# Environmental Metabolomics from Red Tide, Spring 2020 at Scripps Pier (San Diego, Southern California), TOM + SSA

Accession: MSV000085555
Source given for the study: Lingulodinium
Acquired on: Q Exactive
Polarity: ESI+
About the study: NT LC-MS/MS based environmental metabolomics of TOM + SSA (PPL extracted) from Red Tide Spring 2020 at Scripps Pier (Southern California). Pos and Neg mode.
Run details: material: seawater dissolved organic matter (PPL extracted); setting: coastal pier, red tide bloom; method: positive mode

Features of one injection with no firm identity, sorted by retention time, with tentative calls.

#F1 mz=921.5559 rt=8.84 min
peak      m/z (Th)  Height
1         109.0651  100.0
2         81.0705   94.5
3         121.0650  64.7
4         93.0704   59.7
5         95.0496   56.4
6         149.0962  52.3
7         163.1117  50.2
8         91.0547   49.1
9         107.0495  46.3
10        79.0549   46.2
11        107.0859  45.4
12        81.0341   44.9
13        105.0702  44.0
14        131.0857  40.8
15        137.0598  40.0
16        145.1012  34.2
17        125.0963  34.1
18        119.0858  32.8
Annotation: Ion formula probably C50H81O15+. Estimated probability 0.55.
Fragment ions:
  163.1117: C11H15O+
  149.0962: C10H13O+
  145.1012: C11H13+
  137.0598: C8H9O2+
  131.0857: C10H11+
  125.0963: C8H13O+
  121.0650: C8H9O+
  119.0858: C9H11+
  109.0651: C7H9O+
  107.0859: C8H11+
  107.0495: C7H7O+
  105.0702: C8H9+
  95.0496: C6H7O+
  93.0704: C7H9+
  91.0547: C7H7+
  81.0705: C6H9+
  81.0341: C5H5O+
  79.0549: C6H7+

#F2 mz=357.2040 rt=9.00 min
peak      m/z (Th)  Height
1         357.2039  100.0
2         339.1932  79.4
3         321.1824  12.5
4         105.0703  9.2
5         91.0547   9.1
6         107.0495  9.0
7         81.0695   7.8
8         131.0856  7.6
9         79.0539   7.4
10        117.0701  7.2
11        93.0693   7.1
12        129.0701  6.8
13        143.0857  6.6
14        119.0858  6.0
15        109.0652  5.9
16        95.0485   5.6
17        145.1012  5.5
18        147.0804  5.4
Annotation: Precursor loses H2O to 339.1932, 2 H2O to 321.1824. Small ions: 145.1012 C11H13+, 143.0857 C11H11+, 131.0856 C10H11+, 129.0701 C10H9+, 119.0858 C9H11+, 117.0701 C9H9+, 109.0652 C7H9O+, 107.0495 C7H7O+, 105.0703 C8H9+, 91.0547 C7H7+, 81.0695 C6H9+, 79.0539 C6H7+. Formula candidates: C15H34O7P+ 0.22; C20H30NaO4+ 0.19. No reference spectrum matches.

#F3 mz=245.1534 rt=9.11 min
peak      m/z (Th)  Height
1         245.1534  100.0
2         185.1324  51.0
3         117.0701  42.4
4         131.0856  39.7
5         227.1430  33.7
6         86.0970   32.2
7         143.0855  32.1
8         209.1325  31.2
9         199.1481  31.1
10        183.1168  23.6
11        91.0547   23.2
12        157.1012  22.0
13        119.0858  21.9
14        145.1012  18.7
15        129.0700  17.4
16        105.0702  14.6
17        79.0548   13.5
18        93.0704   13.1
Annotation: Precursor loses H2O to 227.1430, 2 H2O to 209.1325, CH2O2 to 199.1481, C2H4O2 to 185.1324. Small ions: 157.1012 C12H13+, 145.1012 C11H13+, 143.0855 C11H11+, 131.0856 C10H11+, 129.0700 C10H9+, 119.0858 C9H11+, 117.0701 C9H9+, 105.0702 C8H9+, 93.0704 C7H9+, 91.0547 C7H7+, 86.0970 C5H12N+, 79.0548 C6H7+. Possible markers: 91.0547 (benzyl or tropylium), 86.0970 (leucine or isoleucine immonium). No formula scored well. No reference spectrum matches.

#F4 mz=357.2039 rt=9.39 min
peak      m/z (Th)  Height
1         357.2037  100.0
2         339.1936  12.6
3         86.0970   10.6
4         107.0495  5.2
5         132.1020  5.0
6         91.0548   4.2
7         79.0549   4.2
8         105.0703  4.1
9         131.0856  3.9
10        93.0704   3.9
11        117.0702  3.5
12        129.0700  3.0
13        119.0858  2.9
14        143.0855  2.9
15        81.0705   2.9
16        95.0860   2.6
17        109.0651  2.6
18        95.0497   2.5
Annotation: Precursor loses H2O to 339.1936. Small ions: 143.0855 C11H11+, 132.1020 C6H14NO2+, 131.0856 C10H11+, 129.0700 C10H9+, 119.0858 C9H11+, 117.0702 C9H9+, 109.0651 C7H9O+, 107.0495 C7H7O+, 105.0703 C8H9+, 95.0860 C7H11+, 95.0497 C6H7O+, 93.0704 C7H9+, 91.0548 C7H7+, 86.0970 C5H12N+, 81.0705 C6H9+, 79.0549 C6H7+. Possible markers: 91.0548 (benzyl or tropylium), 86.0970 (leucine or isoleucine immonium). No formula scored well. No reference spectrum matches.

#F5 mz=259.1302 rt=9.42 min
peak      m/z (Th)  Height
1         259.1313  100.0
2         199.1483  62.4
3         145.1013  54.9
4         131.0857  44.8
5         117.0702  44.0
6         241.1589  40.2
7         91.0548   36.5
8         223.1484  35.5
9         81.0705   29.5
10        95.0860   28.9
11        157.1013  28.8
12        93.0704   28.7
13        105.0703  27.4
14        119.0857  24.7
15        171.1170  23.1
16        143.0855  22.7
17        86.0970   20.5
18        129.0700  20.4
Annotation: Small ions: 145.1013 C11H13+, 131.0857 C10H11+, 119.0857 C9H11+, 117.0702 C9H9+, 105.0703 C8H9+, 95.0860 C7H11+, 93.0704 C7H9+, 91.0548 C7H7+, 86.0970 C5H12N+. Possible markers: 91.0548 (benzyl or tropylium), 86.0970 (leucine or isoleucine immonium). No formula scored well. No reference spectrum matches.

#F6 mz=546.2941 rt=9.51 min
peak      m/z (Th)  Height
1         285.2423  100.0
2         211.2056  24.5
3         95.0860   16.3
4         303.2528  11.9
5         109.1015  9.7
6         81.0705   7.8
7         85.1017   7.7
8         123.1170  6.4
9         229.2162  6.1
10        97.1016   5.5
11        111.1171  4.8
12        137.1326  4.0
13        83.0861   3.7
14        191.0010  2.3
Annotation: Tentatively the lipid SQMG 14:0 (C23H44O11S, [M+NH4]+). Estimated probability 0.67.
Fragment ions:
  303.2528: C17H35O4+
  285.2423: C17H33O3+
  229.2162: C14H29O2+
  211.2056: C14H27O+
  123.1170: C9H15+
  111.1171: C8H15+
  109.1015: C8H13+
  97.1016: C7H13+
  95.0860: C7H11+
  85.1017: C6H13+
  81.0705: C6H9+

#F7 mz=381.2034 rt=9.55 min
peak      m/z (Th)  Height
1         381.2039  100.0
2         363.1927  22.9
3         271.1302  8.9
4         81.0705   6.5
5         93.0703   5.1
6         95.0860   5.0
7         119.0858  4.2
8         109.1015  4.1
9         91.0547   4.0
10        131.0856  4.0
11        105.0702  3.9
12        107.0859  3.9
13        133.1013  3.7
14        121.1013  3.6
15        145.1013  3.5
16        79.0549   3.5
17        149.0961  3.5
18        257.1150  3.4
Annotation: C22H30NaO4+; most likely C22H30O4 as [M+Na]+. No structure assigned. Estimated probability 0.84.
Fragment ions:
  381.2039: C22H30NaO4+ (precursor)
  363.1927: C22H28NaO3+ (loss of H2O)
  271.1302: C15H20NaO3+
  257.1150: C14H18NaO3+
  149.0961: C10H13O+
  145.1013: C11H13+
  133.1013: C10H13+
  131.0856: C10H11+
  121.1013: C9H13+
  119.0858: C9H11+
  109.1015: C8H13+
  107.0859: C8H11+
  105.0702: C8H9+
  95.0860: C7H11+
  93.0703: C7H9+
  91.0547: C7H7+
  81.0705: C6H9+
  79.0549: C6H7+

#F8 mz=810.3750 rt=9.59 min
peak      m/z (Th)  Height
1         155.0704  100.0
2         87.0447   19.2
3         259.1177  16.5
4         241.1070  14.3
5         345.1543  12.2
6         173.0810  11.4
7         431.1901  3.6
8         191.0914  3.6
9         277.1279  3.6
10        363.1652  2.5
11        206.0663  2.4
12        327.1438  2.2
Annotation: Likely CC(O)CC(=O)OC(C)CC(=O)OC(C)CC(=O)OC(C)CC(=O)OC(C)CC(=O)OC(C)CC(=O)OC(C)CC(=O)OC(C)CC(=O)OC(C)CC(=O)O (C36H56O19, [M+NH4]+). Estimated probability 0.75.
Fragment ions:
  345.1543: C16H25O8+
  259.1177: C12H19O6+
  241.1070: C12H17O5+
  173.0810: C8H13O4+
  155.0704: C8H11O3+
  87.0447: C4H7O2+
Ranked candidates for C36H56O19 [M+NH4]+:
  CC(O)CC(=O)OC(C)CC(=O)OC(C)CC(=O)OC(C)CC(=O)OC(C)CC(=O)OC(C)CC(=O)OC(C)CC(=O)OC(C)CC(=O)OC(C)CC(=O)O: 0.75
  none of these: 0.25
